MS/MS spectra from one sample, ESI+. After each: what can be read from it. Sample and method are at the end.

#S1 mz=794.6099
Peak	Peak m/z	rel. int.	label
1	792.4843	89
2	753.4598	53
3	749.5219	59
4	738.5614	79
5	737.5654	47
6	736.5248	102	C42H75NO7P+ loss of C4H10
7	735.5349	87	C43H76O7P+ loss of C3H9N
8	733.2134	55
9	732.5051	49
10	725.5576	61
11	612.5477	63
12	589.5589	51	C39H73O3+
13	509.2344	69
14	335.2602	45
15	226.9520	73
16	185.0785	75
17	184.0739	1000
18	177.1017	57
19	167.9764	49
20	164.0099	189	C4H7NO4P+
21	147.9859	51
22	146.9793	126
Identity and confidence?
Tentative composition C46H85NO7P+. (p = 0.58). Retention 42.0 min.

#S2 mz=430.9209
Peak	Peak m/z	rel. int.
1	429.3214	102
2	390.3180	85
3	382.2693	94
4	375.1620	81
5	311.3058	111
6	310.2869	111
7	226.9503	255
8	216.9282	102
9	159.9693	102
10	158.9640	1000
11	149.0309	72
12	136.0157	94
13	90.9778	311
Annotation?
Likely inorganic or metal-containing ion. (p = 0.80). Retention 42.7 min.

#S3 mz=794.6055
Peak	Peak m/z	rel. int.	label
1	791.5708	105
2	791.4704	60
3	737.5250	53
4	735.5129	203
5	612.5376	58
6	612.4987	55
7	589.5499	105
8	362.9270	111
9	362.3021	103	C23H40NO2+
10	266.1704	70
11	263.2584	49
12	250.1785	277	C15H24NO2+
13	249.9000	57
14	236.1587	80
15	226.9466	74
16	222.1782	51
17	221.1740	335	C11H25O4+
18	220.1727	58
19	184.0736	1000
20	164.0082	170	C4H7NO4P+
21	146.9819	312	C4H4O4P+
22	103.9223	55
What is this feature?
Tentatively the lipid PC O-38:5 (C46H84NO7P, [M+H]+). (p = 0.69). Retention 42.9 min.

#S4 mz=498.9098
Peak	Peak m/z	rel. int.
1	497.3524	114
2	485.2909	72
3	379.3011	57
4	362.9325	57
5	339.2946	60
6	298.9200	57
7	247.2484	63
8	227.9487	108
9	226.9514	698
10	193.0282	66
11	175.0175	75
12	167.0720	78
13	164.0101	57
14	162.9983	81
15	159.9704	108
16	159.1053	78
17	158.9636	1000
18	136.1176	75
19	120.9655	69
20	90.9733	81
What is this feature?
Likely inorganic or metal-containing ion. (p = 0.80). Retention 43.0 min.

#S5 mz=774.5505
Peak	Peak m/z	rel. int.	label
1	771.5527	39
2	731.4966	85	C43H72O7P+ loss of C2H5N
3	637.5602	39
4	430.9098	81
5	414.2667	37
6	387.2883	93	C25H39O3+
7	385.2749	69
8	362.9254	156
9	361.2764	47
10	307.3057	61
11	294.9362	55
12	227.9570	60
13	226.9523	194
14	195.0052	69
15	185.0746	50
16	184.0734	1000
17	164.0093	194	C4H7NO4P+
18	162.9594	41
19	158.9682	69	CH4O7P+
20	145.9981	67	C4H5NO3P+
21	125.0015	36
22	120.9675	48	C2H2O4P+
What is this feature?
Tentative composition C45H77NO7P+. This spectrum alone may not be enough to confirm it. (p = 0.56). Retention 43.2 min.

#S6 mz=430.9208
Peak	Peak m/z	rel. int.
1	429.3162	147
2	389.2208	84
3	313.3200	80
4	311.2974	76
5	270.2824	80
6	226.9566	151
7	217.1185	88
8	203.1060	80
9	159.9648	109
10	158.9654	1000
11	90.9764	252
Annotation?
Likely inorganic or metal-containing ion. (p = 0.80). Retention 43.3 min.

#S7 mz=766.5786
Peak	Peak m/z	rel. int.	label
1	766.5735	195	precursor
2	764.5361	174
3	763.5181	203
4	725.5058	54
5	711.5165	65
6	710.5043	54	C40H73NO7P+ loss of C4H8
7	709.5185	52
8	708.5131	116
9	707.4945	188	C41H72O7P+ loss of C3H9N
10	706.4767	72
11	705.4785	56
12	626.5298	74
13	625.5049	112
14	583.5125	146
15	561.5179	85
16	362.9309	109
17	226.9489	224
18	195.0049	172
19	185.0741	83
20	184.0728	1000	C5H15NO4P+
21	164.0085	297	C4H7NO4P+
22	146.9819	380	C4H4O4P+
What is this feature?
Tentative composition C44H81NO7P+. This scan alone may not settle the call. (p = 0.66). Retention 43.8 min.

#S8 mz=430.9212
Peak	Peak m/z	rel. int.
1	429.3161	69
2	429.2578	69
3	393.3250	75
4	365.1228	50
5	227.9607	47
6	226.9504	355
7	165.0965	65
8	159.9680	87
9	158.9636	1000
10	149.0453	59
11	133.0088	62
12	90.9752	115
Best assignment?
Likely inorganic or metal-containing ion. (p = 0.80). Retention 50.0 min.

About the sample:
Source: Homo sapiens
Instrument: maXis
Sample: clinical group: cystic fibrosis; material: sputum; method: maXis instrument, HPLC
Data set: CF sputum HPLC CF v non-CF maxis
MassIVE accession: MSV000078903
